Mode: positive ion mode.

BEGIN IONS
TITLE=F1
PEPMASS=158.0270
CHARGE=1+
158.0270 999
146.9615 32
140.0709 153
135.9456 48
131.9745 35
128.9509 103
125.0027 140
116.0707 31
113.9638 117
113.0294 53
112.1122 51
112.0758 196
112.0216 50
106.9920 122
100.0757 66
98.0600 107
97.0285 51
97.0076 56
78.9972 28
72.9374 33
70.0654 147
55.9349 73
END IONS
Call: Tentative composition C6H8NO2S+. This spectrum alone may not be enough to confirm it. Retention 0.6 min.

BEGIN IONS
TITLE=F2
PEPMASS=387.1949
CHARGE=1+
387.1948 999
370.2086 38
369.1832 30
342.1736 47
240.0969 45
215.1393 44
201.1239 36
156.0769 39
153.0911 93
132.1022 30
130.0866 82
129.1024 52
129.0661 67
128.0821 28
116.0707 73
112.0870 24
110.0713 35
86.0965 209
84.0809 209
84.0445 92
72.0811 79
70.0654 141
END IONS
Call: Precursor loses CH3NO to 342.1736. Ranked ion formulas (unconfirmed): C18H31N2O5S+ (score 0.73, explains 82%). The first would be C18H30N2O5S as [M+H]+. If C18H31N2O5S+: fragment formulas: 342.1736 C17H28NO4S+, 215.1393 C10H19N2O3+, 201.1239 C9H17N2O3+, 153.0911 C9H13O2+, 132.1022 C6H14NO2+, 130.0866 C6H12NO2+, 129.1024 C6H13N2O+, 129.0661 C5H9N2O2+, 116.0707 C5H10NO2+, 86.0965 C5H12N+, 84.0809 C5H10N+, 84.0445 C4H6NO+, 72.0811 C4H10N+, 70.0654 C4H8N+. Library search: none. Retention 0.7 min.

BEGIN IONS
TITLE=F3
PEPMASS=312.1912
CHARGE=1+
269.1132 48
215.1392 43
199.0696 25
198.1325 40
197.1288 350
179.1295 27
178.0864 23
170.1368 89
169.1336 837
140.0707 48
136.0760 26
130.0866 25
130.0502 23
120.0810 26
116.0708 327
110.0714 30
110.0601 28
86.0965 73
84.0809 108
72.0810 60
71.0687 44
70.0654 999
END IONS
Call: Tentatively Pro-Val-Pro, CC(C)C(NC(=O)C1CCCN1)C(=O)N1CCCC1C(=O)O or a related isomer (C15H25N3O4, [M+H]+). Retention 0.8 min.
Peaks:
m/z 70.0654 C4H8N+
m/z 72.0810 C4H10N+
m/z 84.0809 C5H10N+
m/z 86.0965 C5H12N+
m/z 116.0708 C5H10NO2+
m/z 140.0707 C7H10NO2+
m/z 169.1336 C9H17N2O+
m/z 197.1288 C10H17N2O2+
m/z 215.1392 C10H19N2O3+
Possible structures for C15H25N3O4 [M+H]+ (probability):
Pro-Val-Pro, CC(C)C(NC(=O)C1CCCN1)C(=O)N1CCCC1C(=O)O: 0.60
Val-pro-pro, CC(C)C(N)C(=O)N1CCCC1C(=O)N1CCCC1C(=O)O: 0.06
none of these: 0.34

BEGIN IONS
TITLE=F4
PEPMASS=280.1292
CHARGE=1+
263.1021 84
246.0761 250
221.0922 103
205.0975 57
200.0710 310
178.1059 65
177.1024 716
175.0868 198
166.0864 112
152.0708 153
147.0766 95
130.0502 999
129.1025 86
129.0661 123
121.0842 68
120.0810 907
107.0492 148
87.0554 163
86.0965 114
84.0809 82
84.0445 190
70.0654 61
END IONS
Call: Likely asparaginyl-phenylalanine, NC(=O)CC(N)C(=O)NC(Cc1ccccc1)C(=O)O or a close isomer (C13H17N3O4, [M+H]+). Retention 0.9 min.
Peaks:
m/z 70.0654 C4H8N+
m/z 84.0445 C4H6NO+
m/z 84.0809 C5H10N+
m/z 86.0965 C5H12N+
m/z 87.0554 C3H7N2O+
m/z 107.0492 C7H7O+
m/z 120.0810 C8H10N+
m/z 129.0661 C5H9N2O2+
m/z 129.1025 C6H13N2O+
m/z 130.0502 C5H8NO3+
m/z 147.0766 C5H11N2O3+
m/z 152.0708 C8H10NO2+
m/z 166.0864 C9H12NO2+
m/z 175.0868 C10H11N2O+
m/z 177.1024 C10H13N2O+
m/z 200.0710 C12H10NO2+
m/z 205.0975 C11H13N2O2+
m/z 221.0922 C11H13N2O3+
m/z 263.1021 C13H15N2O4+
Possible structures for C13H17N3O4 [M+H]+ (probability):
asparaginyl-phenylalanine, NC(=O)CC(N)C(=O)NC(Cc1ccccc1)C(=O)O: 0.87
none of these: 0.13

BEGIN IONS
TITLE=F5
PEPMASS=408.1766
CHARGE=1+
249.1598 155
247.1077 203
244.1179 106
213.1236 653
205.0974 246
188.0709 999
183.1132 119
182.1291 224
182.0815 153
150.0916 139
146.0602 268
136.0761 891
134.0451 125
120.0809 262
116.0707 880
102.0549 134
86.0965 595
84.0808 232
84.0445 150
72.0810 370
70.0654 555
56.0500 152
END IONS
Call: Likely formula C19H25N3O7 ([M+H]+, ion C19H26N3O7+). Class: Carboxylic acids and derivatives. Retention 1.1 min.
Peaks:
m/z 56.0500 C3H6N+
m/z 70.0654 C4H8N+
m/z 72.0810 C4H10N+
m/z 84.0445 C4H6NO+
m/z 84.0808 C5H10N+
m/z 86.0965 C5H12N+
m/z 102.0549 C4H8NO2+
m/z 116.0707 C5H10NO2+
m/z 120.0809 C8H10N+
m/z 134.0451 C4H8NO4+
m/z 136.0761 C8H10NO+
m/z 146.0602 C9H8NO+
m/z 150.0916 C9H12NO+
m/z 182.0815 C9H12NO3+
m/z 182.1291 C9H16N3O+
m/z 183.1132 C9H15N2O2+
m/z 188.0709 C11H10NO2+
m/z 205.0974 C11H13N2O2+
m/z 213.1236 C10H17N2O3+
m/z 244.1179 C11H18NO5+
m/z 247.1077 C13H15N2O3+
m/z 249.1598 C14H21N2O2+
Possible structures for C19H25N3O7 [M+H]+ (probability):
Glu-Tyr-Pro, NC(CCC(=O)O)C(=O)NC(Cc1ccc(O)cc1)C(=O)N1CCCC1C(=O)O: 0.15
Tyr-Glu-Pro, NC(Cc1ccc(O)cc1)C(=O)NC(CCC(=O)O)C(=O)N1CCCC1C(=O)O: 0.07
none of these: 0.78

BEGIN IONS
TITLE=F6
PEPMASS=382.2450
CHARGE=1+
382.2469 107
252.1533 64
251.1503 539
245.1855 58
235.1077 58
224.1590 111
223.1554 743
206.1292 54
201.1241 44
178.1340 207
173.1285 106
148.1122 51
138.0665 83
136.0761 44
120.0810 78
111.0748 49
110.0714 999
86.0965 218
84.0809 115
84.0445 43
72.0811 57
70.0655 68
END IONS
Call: Tentatively CCC(C)C(NC(=O)C(Cc1cnc[nH]1)NC(=O)C(N)CC(C)C)C(=O)O or a related isomer (C18H31N5O4, [M+H]+). Class: Polypeptides. Retention 1.2 min.
Peaks:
m/z 70.0655 C4H8N+
m/z 72.0811 C4H10N+
m/z 84.0445 C4H6NO+
m/z 84.0809 C5H10N+
m/z 86.0965 C5H12N+
m/z 110.0714 C5H8N3+
m/z 120.0810 C8H10N+
m/z 136.0761 C8H10NO+
m/z 138.0665 C6H8N3O+
m/z 148.1122 C10H14N+
m/z 173.1285 C8H17N2O2+
m/z 178.1340 C10H16N3+
m/z 201.1241 C9H17N2O3+
m/z 206.1292 C11H16N3O+
m/z 223.1554 C11H19N4O+
m/z 235.1077 C12H15N2O3+
m/z 245.1855 C12H25N2O3+
m/z 251.1503 C12H19N4O2+
m/z 382.2469 C18H32N5O4+ (precursor)

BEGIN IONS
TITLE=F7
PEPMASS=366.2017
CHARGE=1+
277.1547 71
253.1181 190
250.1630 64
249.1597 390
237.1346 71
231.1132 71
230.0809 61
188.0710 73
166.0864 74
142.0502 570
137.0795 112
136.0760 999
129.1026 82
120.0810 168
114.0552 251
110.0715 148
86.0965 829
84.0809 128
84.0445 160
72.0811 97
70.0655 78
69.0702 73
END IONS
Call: Tentatively Ile-Tyr-Ala, CCC(C)C(N)C(=O)NC(Cc1ccc(O)cc1)C(=O)NC(C)C(=O)O or a related isomer (C18H27N3O5, [M+H]+). Retention 1.3 min.
Peaks:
m/z 69.0702 C5H9+
m/z 70.0655 C4H8N+
m/z 72.0811 C4H10N+
m/z 84.0445 C4H6NO+
m/z 84.0809 C5H10N+
m/z 86.0965 C5H12N+
m/z 110.0715 C5H8N3+
m/z 114.0552 C5H8NO2+
m/z 120.0810 C8H10N+
m/z 129.1026 C6H13N2O+
m/z 136.0760 C8H10NO+
m/z 142.0502 C6H8NO3+
m/z 166.0864 C9H12NO2+
m/z 188.0710 C11H10NO2+
m/z 231.1132 C13H15N2O2+
m/z 249.1597 C14H21N2O2+
m/z 253.1181 C12H17N2O4+
m/z 277.1547 C15H21N2O3+

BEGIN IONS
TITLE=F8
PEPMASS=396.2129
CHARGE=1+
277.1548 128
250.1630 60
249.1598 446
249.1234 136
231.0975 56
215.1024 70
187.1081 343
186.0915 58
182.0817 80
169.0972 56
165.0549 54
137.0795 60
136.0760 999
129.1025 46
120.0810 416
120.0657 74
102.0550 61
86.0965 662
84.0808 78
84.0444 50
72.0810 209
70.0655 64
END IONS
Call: Tentatively Leu-Tyr-Thr, CC(C)CC(N)C(=O)NC(Cc1ccc(O)cc1)C(=O)NC(C(=O)O)C(C)O or a related isomer (C19H29N3O6, [M+H]+). Retention 1.3 min.
Peaks:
m/z 70.0655 C4H8N+
m/z 72.0810 C4H10N+
m/z 84.0444 C4H6NO+
m/z 84.0808 C5H10N+
m/z 86.0965 C5H12N+
m/z 102.0550 C4H8NO2+
m/z 120.0657 C4H10NO3+
m/z 120.0810 C8H10N+
m/z 129.1025 C6H13N2O+
m/z 136.0760 C8H10NO+
m/z 165.0549 C9H9O3+
m/z 169.0972 C8H13N2O2+
m/z 182.0817 C9H12NO3+
m/z 186.0915 C12H12NO+
m/z 187.1081 C8H15N2O3+
m/z 215.1024 C9H15N2O4+
m/z 231.0975 C9H15N2O5+
m/z 249.1234 C13H17N2O3+
m/z 249.1598 C14H21N2O2+
m/z 277.1548 C15H21N2O3+

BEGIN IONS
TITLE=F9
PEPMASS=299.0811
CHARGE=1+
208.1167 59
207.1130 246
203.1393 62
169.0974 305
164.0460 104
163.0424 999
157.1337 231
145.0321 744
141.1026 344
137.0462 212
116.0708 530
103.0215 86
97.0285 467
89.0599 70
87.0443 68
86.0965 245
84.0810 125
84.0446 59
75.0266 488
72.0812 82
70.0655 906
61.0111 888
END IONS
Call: [M+H]+ of C11H14N4O4S, probably 5'-Methylthioinosine, CSCC1OC(n2cnc3c(=O)[nH]cnc32)C(O)C1O. Retention 1.5 min.
Peaks:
m/z 61.0111 C2H5S+
m/z 70.0655 C4H8N+
m/z 72.0812 C4H10N+
m/z 75.0266 C3H7S+
m/z 84.0446 C4H6NO+
m/z 84.0810 C5H10N+
m/z 86.0965 C5H12N+
m/z 87.0443 C4H7O2+
m/z 89.0599 C4H9O2+
m/z 97.0285 C5H5O2+
m/z 103.0215 C4H7OS+
m/z 116.0708 C5H10NO2+
m/z 137.0462 C5H5N4O+
m/z 141.1026 C7H13N2O+
m/z 145.0321 C6H9O2S+
m/z 163.0424 C6H11O3S+
m/z 169.0974 C8H13N2O2+
m/z 207.1130 C11H15N2O2+
Possible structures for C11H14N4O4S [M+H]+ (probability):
5'-Methylthioinosine, CSCC1OC(n2cnc3c(=O)[nH]cnc32)C(O)C1O: 0.73
none of these: 0.27

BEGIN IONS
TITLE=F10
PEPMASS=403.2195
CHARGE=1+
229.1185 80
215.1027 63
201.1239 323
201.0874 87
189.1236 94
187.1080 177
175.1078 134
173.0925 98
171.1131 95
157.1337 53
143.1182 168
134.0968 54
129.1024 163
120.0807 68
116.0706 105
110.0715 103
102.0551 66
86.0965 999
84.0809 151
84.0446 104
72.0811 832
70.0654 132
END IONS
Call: Tentative composition C17H31N4O7+. Retention 1.5 min.
Peaks:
m/z 70.0654 C4H8N+
m/z 72.0811 C4H10N+
m/z 84.0446 C4H6NO+
m/z 84.0809 C5H10N+
m/z 86.0965 C5H12N+
m/z 102.0551 C4H8NO2+
m/z 110.0715 C5H8N3+
m/z 116.0706 C5H10NO2+
m/z 120.0807 C8H10N+
m/z 129.1024 C6H13N2O+
m/z 134.0968 C9H12N+
m/z 143.1182 C7H15N2O+
m/z 157.1337 C8H17N2O+
m/z 171.1131 C8H15N2O2+
m/z 173.0925 C7H13N2O3+
m/z 175.1078 C7H15N2O3+
m/z 187.1080 C8H15N2O3+
m/z 189.1236 C8H17N2O3+
m/z 201.0874 C8H13N2O4+
m/z 201.1239 C9H17N2O3+
m/z 215.1027 C9H15N2O4+
m/z 229.1185 C10H17N2O4+

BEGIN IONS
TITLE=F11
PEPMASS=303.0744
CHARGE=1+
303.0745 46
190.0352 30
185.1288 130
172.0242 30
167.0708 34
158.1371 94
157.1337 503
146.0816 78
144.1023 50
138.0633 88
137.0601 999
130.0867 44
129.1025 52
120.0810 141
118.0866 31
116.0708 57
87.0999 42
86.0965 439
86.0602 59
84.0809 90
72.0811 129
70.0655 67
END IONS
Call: [M+K]+ of C13H16N2O4; best candidate, uncertain: Phenylacetylglutamine, NC(=O)CCC(NC(=O)Cc1ccccc1)C(=O)O. This ion alone may not settle the call. Retention 2.0 min.
Peaks:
m/z 70.0655 C4H8N+
m/z 72.0811 C4H10N+
m/z 84.0809 C5H10N+
m/z 86.0602 C4H8NO+
m/z 86.0965 C5H12N+
m/z 116.0708 C5H10NO2+
m/z 120.0810 C8H10N+
m/z 129.1025 C6H13N2O+
m/z 130.0867 C6H12NO2+
m/z 137.0601 C8H9O2+
m/z 144.1023 C7H14NO2+
m/z 146.0816 C6H12NO3+
m/z 303.0745 C13H16KN2O4+ (precursor)

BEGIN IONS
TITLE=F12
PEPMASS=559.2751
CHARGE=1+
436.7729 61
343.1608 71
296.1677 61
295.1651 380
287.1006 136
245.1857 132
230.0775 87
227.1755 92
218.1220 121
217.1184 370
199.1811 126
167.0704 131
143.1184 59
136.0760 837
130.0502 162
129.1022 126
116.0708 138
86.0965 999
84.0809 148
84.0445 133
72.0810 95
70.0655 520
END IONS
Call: Likely formula C23H38N6O10 ([M+H]+, ion C23H39N6O10+). Retention 2.0 min.
Peaks:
m/z 70.0655 C4H8N+
m/z 72.0810 C4H10N+
m/z 84.0445 C4H6NO+
m/z 84.0809 C5H10N+
m/z 86.0965 C5H12N+
m/z 116.0708 C5H10NO2+
m/z 129.1022 C6H13N2O+
m/z 130.0502 C5H8NO3+
m/z 136.0760 C8H10NO+
m/z 143.1184 C7H15N2O+
m/z 167.0704 C9H11O3+
m/z 199.1811 C11H23N2O+
m/z 217.1184 C9H17N2O4+
m/z 227.1755 C12H23N2O2+
m/z 230.0775 C8H12N3O5+
m/z 245.1857 C12H25N2O3+
m/z 295.1651 C15H23N2O4+

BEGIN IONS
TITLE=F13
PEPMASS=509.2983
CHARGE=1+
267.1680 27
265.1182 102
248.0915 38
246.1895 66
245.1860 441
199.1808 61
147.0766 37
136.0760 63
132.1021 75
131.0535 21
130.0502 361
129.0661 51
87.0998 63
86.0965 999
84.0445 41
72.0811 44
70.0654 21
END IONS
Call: Low-mass fragments fit 136.0760 C8H10NO+, 132.1021 C6H14NO2+, 130.0502 C5H8NO3+, 129.0661 C5H9N2O2+, 86.0965 C5H12N+. Often a marker: 86.0965 (leucine or isoleucine immonium); isomers are possible. No formula scored well. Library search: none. Retention 2.0 min.

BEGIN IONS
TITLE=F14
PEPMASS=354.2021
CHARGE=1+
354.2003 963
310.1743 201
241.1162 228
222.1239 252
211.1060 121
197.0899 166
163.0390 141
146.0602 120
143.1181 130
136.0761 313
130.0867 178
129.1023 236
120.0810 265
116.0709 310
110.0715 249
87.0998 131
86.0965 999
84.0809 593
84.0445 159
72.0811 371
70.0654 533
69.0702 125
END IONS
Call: Ranked ion formulas (unconfirmed): C17H28N3O5+ (score 0.50, explains 80%). The first would be C17H27N3O5 as [M+H]+. If C17H28N3O5+: assigned ions: 222.1239 C11H16N3O2+, 163.0390 C9H7O3+, 146.0602 C9H8NO+, 143.1181 C7H15N2O+, 136.0761 C8H10NO+, 130.0867 C6H12NO2+, 129.1023 C6H13N2O+, 120.0810 C8H10N+, 116.0709 C5H10NO2+, 110.0715 C5H8N3+, 86.0965 C5H12N+, 84.0809 C5H10N+, 84.0445 C4H6NO+, 72.0811 C4H10N+, 70.0654 C4H8N+, 69.0702 C5H9+. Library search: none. Retention 2.1 min.

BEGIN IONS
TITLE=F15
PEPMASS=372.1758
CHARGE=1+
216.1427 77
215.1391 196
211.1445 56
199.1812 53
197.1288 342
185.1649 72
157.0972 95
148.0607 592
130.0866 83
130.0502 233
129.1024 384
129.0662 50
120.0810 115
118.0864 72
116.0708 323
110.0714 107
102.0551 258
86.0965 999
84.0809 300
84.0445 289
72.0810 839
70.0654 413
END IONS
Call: Likely formula C16H25N3O7 ([M+H]+, ion C16H26N3O7+). Retention 2.1 min.
Peaks:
m/z 70.0654 C4H8N+
m/z 72.0810 C4H10N+
m/z 84.0445 C4H6NO+
m/z 84.0809 C5H10N+
m/z 86.0965 C5H12N+
m/z 102.0551 C4H8NO2+
m/z 110.0714 C5H8N3+
m/z 116.0708 C5H10NO2+
m/z 118.0864 C5H12NO2+
m/z 120.0810 C8H10N+
m/z 129.0662 C5H9N2O2+
m/z 129.1024 C6H13N2O+
m/z 130.0502 C5H8NO3+
m/z 130.0866 C6H12NO2+
m/z 148.0607 C5H10NO4+
m/z 157.0972 C7H13N2O2+
m/z 185.1649 C10H21N2O+
m/z 197.1288 C10H17N2O2+
m/z 199.1812 C11H23N2O+
m/z 211.1445 C11H19N2O2+
m/z 215.1391 C10H19N2O3+
Possible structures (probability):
CC(C)CC(NC(=O)C1CCC(=O)N1)C(=O)NC(CCC(=O)O)C(=O)O as [M+H]+ (in silico): 0.15
Glu-Leu-Glu, CC(C)CC(NC(=O)C(N)CCC(=O)O)C(=O)NC(CCC(=O)O)C(=O)O as [M+H-H2O]+: 0.10
none of these: 0.75

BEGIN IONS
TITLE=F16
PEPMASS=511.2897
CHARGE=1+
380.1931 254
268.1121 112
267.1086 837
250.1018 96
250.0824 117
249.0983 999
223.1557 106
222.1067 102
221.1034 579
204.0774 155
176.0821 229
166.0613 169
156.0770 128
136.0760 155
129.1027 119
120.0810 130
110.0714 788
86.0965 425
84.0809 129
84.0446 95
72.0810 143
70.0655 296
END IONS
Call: Low-mass fragments fit 156.0770 C6H10N3O2+, 136.0760 C8H10NO+, 129.1027 C6H13N2O+, 120.0810 C8H10N+, 110.0714 C5H8N3+, 86.0965 C5H12N+, 84.0809 C5H10N+, 84.0446 C4H6NO+, 72.0810 C4H10N+, 70.0655 C4H8N+. Often a marker: 136.0760 (tyrosine immonium), 110.0714 (histidine immonium), 86.0965 (leucine or isoleucine immonium); isomers are possible. No formula scored well. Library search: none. Retention 2.2 min.

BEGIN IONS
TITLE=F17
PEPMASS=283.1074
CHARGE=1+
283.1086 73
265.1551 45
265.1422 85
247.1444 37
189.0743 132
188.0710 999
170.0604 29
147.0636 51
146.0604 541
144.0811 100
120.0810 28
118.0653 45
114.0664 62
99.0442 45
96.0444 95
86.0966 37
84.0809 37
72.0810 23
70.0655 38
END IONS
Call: Ion formula C16H15N2O3+; adduct and structure open. A better scan would help confirm this. Retention 2.3 min.
Peaks:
m/z 96.0444 C5H6NO+
m/z 99.0442 C5H7O2+
m/z 118.0653 C8H8N+
m/z 144.0811 C10H10N+
m/z 146.0604 C9H8NO+
m/z 188.0710 C11H10NO2+
m/z 283.1086 C16H15N2O3+ (precursor)
Possible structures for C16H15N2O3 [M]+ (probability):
O=C(O)C(Cc1c[nH]c2ccccc12)[n+]1cccc(O)c1 (in silico): 0.18
none of these: 0.82

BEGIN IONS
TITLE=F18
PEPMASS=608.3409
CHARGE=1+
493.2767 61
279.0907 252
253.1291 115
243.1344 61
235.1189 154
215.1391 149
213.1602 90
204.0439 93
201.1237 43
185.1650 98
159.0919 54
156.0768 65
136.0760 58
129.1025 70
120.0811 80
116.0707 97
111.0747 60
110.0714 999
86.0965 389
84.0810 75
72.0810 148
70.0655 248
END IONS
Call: Low-mass fragments fit 159.0919 C10H11N2+, 156.0768 C6H10N3O2+, 136.0760 C8H10NO+, 129.1025 C6H13N2O+, 120.0811 C8H10N+, 116.0707 C5H10NO2+, 110.0714 C5H8N3+, 86.0965 C5H12N+, 84.0810 C5H10N+, 72.0810 C4H10N+, 70.0655 C4H8N+. Often a marker: 110.0714 (histidine immonium), 86.0965 (leucine or isoleucine immonium), 70.0655 (proline immonium); isomers are possible. No formula scored well. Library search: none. Retention 2.4 min.

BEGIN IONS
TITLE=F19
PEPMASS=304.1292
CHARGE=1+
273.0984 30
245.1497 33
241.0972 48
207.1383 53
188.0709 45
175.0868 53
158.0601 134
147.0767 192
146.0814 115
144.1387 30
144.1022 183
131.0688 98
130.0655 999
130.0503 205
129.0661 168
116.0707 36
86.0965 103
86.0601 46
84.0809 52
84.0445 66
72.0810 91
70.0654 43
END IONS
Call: [M+H]+ of C15H17N3O4; best candidate, uncertain: indol-3-ylacetylglutamine, NC(=O)CCC(NC(=O)Cc1c[nH]c2ccccc12)C(=O)O. Retention 2.4 min.
Peaks:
m/z 70.0654 C4H8N+
m/z 72.0810 C4H10N+
m/z 84.0445 C4H6NO+
m/z 84.0809 C5H10N+
m/z 86.0601 C4H8NO+
m/z 86.0965 C5H12N+
m/z 129.0661 C5H9N2O2+
m/z 130.0503 C5H8NO3+
m/z 130.0655 C9H8N+
m/z 144.1022 C7H14NO2+
m/z 146.0814 C6H12NO3+
m/z 147.0767 C5H11N2O3+
m/z 158.0601 C10H8NO+
m/z 175.0868 C10H11N2O+
m/z 188.0709 C11H10NO2+
m/z 241.0972 C14H13N2O2+
Possible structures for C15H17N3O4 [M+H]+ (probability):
indol-3-ylacetylglutamine, NC(=O)CCC(NC(=O)Cc1c[nH]c2ccccc12)C(=O)O: 0.68
none of these: 0.32

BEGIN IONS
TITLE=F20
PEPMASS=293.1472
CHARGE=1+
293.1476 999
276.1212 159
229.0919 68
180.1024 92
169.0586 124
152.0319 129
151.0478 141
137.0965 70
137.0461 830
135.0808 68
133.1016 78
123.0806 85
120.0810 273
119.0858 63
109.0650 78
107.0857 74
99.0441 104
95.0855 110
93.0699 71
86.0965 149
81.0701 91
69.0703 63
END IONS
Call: Likely formula C13H22N2O4 ([M+Na]+, ion C13H22N2NaO4+). Class: Carboxylic acids and derivatives. This ion alone may not settle the call. Retention 3.0 min.
Peaks:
m/z 69.0703 C5H9+
m/z 81.0701 C6H9+
m/z 86.0965 C5H12N+
m/z 93.0699 C7H9+
m/z 95.0855 C7H11+
m/z 99.0441 C5H7O2+
m/z 107.0857 C8H11+
m/z 109.0650 C7H9O+
m/z 119.0858 C9H11+
m/z 120.0810 C8H10N+
m/z 123.0806 C8H11O+
m/z 133.1016 C10H13+
m/z 135.0808 C9H11O+
m/z 137.0965 C9H13O+
m/z 151.0478 C5H8N2NaO2+
m/z 152.0319 C5H7NNaO3+
m/z 169.0586 C5H10N2NaO3+
m/z 180.1024 C10H14NO2+
m/z 276.1212 C13H19NNaO4+
m/z 293.1476 C13H22N2NaO4+ (precursor)

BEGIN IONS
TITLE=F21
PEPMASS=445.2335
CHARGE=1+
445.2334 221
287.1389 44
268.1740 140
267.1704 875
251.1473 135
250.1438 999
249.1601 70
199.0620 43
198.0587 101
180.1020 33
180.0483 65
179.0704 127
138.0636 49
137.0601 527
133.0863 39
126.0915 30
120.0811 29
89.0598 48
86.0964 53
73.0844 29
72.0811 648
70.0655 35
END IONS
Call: [M+H]+ of C24H32N2O6; best candidate, uncertain: JBIR-94, COc1cc(CCC(=O)NCCCCNC(=O)CCc2ccc(O)c(OC)c2)ccc1O. Retention 3.1 min.
Peaks:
m/z 72.0811 C4H10N+
m/z 86.0964 C5H12N+
m/z 137.0601 C8H9O2+
m/z 179.0704 C10H11O3+
m/z 249.1601 C14H21N2O2+
m/z 250.1438 C14H20NO3+
m/z 267.1704 C14H23N2O3+
m/z 287.1389 C16H19N2O3+
m/z 445.2334 C24H33N2O6+ (precursor)
Possible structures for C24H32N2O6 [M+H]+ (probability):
JBIR-94, COc1cc(CCC(=O)NCCCCNC(=O)CCc2ccc(O)c(OC)c2)ccc1O: 0.68
none of these: 0.32

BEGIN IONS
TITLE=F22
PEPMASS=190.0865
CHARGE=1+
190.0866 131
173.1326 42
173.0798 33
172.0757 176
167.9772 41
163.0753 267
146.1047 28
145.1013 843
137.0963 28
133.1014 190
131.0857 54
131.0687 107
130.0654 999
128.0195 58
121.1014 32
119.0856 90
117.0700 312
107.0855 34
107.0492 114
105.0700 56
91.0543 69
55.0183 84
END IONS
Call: Likely formula C11H11NO2 ([M+H]+, ion C11H12NO2+). Retention 3.5 min.
Peaks:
m/z 55.0183 C3H3O+
m/z 91.0543 C7H7+
m/z 105.0700 C8H9+
m/z 107.0492 C7H7O+
m/z 117.0700 C9H9+
m/z 119.0856 C9H11+
m/z 130.0654 C9H8N+
m/z 131.0857 C10H11+
m/z 163.0753 C10H11O2+
m/z 172.0757 C11H10NO+
m/z 190.0866 C11H12NO2+ (precursor)
Possible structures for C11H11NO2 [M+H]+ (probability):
Indole-3-propionic acid, O=C(O)CCc1c[nH]c2ccccc12: 0.15
3-[4-(cyanomethyl)phenyl]propanoic acid, N#CCc1ccc(CCC(=O)O)cc1: 0.04
none of these: 0.81
